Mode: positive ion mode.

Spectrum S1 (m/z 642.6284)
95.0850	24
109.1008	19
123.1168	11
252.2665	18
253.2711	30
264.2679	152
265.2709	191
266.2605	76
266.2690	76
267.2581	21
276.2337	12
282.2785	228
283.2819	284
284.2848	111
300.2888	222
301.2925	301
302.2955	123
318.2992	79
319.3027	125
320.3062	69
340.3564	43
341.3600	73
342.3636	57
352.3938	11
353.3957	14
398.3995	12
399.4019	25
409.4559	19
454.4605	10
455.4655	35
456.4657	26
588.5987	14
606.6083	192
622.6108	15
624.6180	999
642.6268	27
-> Ion formula probably C40H82NO4+. The selected precursor is its M+2 isotope peak. Retention 24.2 min.

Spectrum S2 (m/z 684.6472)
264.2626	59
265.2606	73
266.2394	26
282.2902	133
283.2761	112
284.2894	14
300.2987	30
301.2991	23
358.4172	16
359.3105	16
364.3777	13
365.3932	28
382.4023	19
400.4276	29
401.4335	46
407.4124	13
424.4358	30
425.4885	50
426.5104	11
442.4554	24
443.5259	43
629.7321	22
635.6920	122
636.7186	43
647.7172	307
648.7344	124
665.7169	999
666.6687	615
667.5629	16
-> Ion formula probably C42H86NO5+. This scan alone may not settle the call. Much of the strong signal is not assigned to this ion. Retention 24.1 min.

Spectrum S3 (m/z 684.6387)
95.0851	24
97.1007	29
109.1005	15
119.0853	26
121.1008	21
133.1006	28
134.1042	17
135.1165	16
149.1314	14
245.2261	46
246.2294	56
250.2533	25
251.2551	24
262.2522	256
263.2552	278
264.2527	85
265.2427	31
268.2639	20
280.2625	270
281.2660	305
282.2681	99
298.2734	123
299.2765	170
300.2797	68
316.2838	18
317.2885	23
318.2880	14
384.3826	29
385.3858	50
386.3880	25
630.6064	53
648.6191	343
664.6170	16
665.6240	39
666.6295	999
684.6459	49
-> Ion formula probably C42H84NO5+. The selected precursor is its M+2 isotope peak. Retention 24.5 min.

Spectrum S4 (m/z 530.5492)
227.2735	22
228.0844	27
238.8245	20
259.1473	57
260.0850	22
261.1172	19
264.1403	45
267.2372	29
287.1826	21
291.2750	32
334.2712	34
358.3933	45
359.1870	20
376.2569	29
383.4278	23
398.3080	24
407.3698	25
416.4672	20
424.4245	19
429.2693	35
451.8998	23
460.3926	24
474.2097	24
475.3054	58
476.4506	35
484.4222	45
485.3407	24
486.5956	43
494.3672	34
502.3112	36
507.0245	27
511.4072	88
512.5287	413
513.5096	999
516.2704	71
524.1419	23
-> Ion formula probably C33H72NO3+. Another ion of the same compound would help confirm this. Retention 24.4 min.

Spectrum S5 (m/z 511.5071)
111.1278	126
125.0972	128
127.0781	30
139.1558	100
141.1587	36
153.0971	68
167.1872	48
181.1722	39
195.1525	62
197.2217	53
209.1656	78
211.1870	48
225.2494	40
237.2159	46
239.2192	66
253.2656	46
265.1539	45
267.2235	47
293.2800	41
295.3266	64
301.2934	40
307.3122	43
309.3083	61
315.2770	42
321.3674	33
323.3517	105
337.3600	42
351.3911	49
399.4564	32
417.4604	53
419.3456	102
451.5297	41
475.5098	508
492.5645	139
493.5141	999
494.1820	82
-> Composition C33H67O3+; not identified further. This scan alone may not settle the call. Retention 24.1 min.

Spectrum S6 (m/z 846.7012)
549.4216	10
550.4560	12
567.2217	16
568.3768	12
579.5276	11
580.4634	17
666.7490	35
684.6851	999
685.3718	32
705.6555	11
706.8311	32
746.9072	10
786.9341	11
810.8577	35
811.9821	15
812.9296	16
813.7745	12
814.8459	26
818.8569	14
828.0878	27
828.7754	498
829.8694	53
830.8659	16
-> Ion formula probably C48H96NO10+. This scan alone may not settle the call. Retention 24.1 min.
Assigned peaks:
  684.6851 = C43H90NO4+

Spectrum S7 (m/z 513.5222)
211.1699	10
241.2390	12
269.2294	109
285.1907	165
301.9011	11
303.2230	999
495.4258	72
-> Composition C33H69O3+; not identified further. This scan alone may not settle the call. Much of the strong signal is not assigned to this ion. Retention 24.5 min.

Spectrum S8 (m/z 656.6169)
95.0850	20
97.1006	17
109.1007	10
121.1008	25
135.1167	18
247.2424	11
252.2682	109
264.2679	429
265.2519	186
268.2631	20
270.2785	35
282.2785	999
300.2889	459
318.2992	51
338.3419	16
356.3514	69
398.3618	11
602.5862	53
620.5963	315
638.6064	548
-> A weak lead: Cer 40:0;O4, C40H81NO5, [M+H]+. Retention 24.1 min.
Assigned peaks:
  252.2682 = C17H34N+
  264.2679 = C18H34N+
  265.2519 = C18H33O+
  282.2785 = C18H36NO+
  300.2889 = C18H38NO2+
  318.2992 = C18H40NO3+
  356.3514 = C22H46NO2+
  602.5862 = C40H76NO2+
  620.5963 = C40H78NO3+
  638.6064 = C40H80NO4+

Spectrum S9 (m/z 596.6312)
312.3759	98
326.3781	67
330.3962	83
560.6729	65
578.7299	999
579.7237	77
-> Reads as inorganic or metal-containing ion. This scan alone may not settle the call. Retention 24.5 min.

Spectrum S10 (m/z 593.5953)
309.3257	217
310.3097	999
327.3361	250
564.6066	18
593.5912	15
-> [M+H]+ of C38H76N2O2; probably CCCCCCCCCCCCCCCCCC(=O)NCCNC(=O)CCCCCCCCCCCCCCCCC or a near isomer. Class: Fatty Acyls. Retention 24.2 min.
Possible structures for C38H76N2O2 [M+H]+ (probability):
  CCCCCCCCCCCCCCCCCC(=O)NCCNC(=O)CCCCCCCCCCCCCCCCC: 0.75
  other: 0.25
Assigned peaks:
  309.3257 = C20H41N2+
  310.3097 = C20H40NO+
  327.3361 = C20H43N2O+
  593.5912 = C38H77N2O2+ precursor

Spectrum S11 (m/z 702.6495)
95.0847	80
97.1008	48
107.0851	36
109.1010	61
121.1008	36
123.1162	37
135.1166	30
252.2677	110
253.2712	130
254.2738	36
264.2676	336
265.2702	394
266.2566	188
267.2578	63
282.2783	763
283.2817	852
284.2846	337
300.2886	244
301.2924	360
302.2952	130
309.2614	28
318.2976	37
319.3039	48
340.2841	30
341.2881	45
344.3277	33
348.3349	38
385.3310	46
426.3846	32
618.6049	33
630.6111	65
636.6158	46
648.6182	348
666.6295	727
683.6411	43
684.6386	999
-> Ion formula probably C42H86NO6+. The selected precursor is its M+2 isotope peak. Retention 24.2 min.

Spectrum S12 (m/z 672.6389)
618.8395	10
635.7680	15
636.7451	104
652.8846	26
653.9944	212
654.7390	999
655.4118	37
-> Ion formula probably C41H84NO5+. The selected precursor is its M+2 isotope peak. Retention 24.3 min.

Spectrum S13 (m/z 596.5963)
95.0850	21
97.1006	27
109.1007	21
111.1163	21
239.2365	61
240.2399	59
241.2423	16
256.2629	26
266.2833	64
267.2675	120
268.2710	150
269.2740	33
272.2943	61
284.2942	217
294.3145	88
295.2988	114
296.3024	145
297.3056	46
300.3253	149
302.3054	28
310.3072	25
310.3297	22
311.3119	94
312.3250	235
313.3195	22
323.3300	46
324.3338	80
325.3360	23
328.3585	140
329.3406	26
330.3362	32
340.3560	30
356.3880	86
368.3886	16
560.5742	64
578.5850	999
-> C38H78NO3+; most likely C38H77NO3 as [M+H]+. No structure assigned. Class: Sphingolipids. Retention 24.3 min.
Assigned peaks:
  239.2365 = C16H31O+
  266.2833 = C18H36N+
  267.2675 = C18H35O+
  272.2943 = C17H38NO+
  284.2942 = C18H38NO+
  294.3145 = C20H40N+
  295.2988 = C20H39O+
  300.3253 = C19H42NO+
  312.3250 = C20H42NO+
  323.3300 = C22H43O+
  356.3880 = C23H50NO+
  560.5742 = C38H74NO+
  578.5850 = C38H76NO2+

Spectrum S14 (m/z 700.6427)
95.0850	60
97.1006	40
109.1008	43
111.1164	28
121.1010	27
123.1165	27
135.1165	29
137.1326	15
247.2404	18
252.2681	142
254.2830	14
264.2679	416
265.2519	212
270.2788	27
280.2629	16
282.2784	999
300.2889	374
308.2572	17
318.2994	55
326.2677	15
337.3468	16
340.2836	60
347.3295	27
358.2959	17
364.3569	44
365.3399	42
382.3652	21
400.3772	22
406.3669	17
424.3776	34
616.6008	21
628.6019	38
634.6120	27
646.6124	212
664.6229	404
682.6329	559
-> C42H86NO6+; most likely C42H85NO6 as [M+H]+. No structure assigned. Class: Sphingolipids. Retention 24.3 min.
Assigned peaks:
  95.0850 = C7H11+
  109.1008 = C8H13+
  252.2681 = C17H34N+
  264.2679 = C18H34N+
  265.2519 = C18H33O+
  282.2784 = C18H36NO+
  300.2889 = C18H38NO2+
  318.2994 = C18H40NO3+
  340.2836 = C20H38NO3+
  364.3569 = C24H46NO+
  365.3399 = C24H45O2+
  646.6124 = C42H80NO3+
  664.6229 = C42H82NO4+
  682.6329 = C42H84NO5+

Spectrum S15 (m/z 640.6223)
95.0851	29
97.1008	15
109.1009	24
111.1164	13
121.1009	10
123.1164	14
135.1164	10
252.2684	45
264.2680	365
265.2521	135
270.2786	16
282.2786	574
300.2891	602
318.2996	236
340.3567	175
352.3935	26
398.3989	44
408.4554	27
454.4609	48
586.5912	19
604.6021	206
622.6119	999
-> Likely the lipid Cer 40:0;O3 (C40H81NO4, [M+H]+). Retention 24.2 min.
Assigned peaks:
  252.2684 = C17H34N+
  264.2680 = C18H34N+
  265.2521 = C18H33O+
  282.2786 = C18H36NO+
  300.2891 = C18H38NO2+
  318.2996 = C18H40NO3+
  340.3567 = C22H46NO+
  398.3989 = C25H52NO2+
  454.4609 = C29H60NO2+
  604.6021 = C40H78NO2+
  622.6119 = C40H80NO3+

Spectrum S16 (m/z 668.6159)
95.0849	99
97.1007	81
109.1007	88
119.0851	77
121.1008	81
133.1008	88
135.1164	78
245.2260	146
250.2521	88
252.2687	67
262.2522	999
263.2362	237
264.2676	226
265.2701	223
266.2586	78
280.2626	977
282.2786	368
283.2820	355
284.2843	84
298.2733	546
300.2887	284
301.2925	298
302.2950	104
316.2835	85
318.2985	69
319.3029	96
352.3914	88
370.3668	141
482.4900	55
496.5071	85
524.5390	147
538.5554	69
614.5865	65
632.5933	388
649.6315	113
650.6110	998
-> A weak lead: Cer 41:1;O4, C41H81NO5, [M+H]+. Retention 24.2 min.
Assigned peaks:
  95.0849 = C7H11+
  97.1007 = C7H13+
  109.1007 = C8H13+
  119.0851 = C9H11+
  121.1008 = C9H13+
  133.1008 = C10H13+
  135.1164 = C10H15+
  245.2260 = C18H29+
  250.2521 = C17H32N+
  252.2687 = C17H34N+
  262.2522 = C18H32N+
  263.2362 = C18H31O+
  264.2676 = C18H34N+
  280.2626 = C18H34NO+
  282.2786 = C18H36NO+
  298.2733 = C18H36NO2+
  300.2887 = C18H38NO2+
  316.2835 = C18H38NO3+
  318.2985 = C18H40NO3+
  352.3914 = C24H50N+
  370.3668 = C23H48NO2+
  482.4900 = C31H64NO2+
  496.5071 = C32H66NO2+
  524.5390 = C34H70NO2+
  538.5554 = C35H72NO2+
  614.5865 = C41H76NO2+
  632.5933 = C41H78NO3+

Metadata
Source given for the study: soil microbial community
MS platform: LTQ Orbitrap Velos Pro
Method: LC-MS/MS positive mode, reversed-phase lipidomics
Material: arid grassland soil
Time: 180 min after wet-up
Treatment: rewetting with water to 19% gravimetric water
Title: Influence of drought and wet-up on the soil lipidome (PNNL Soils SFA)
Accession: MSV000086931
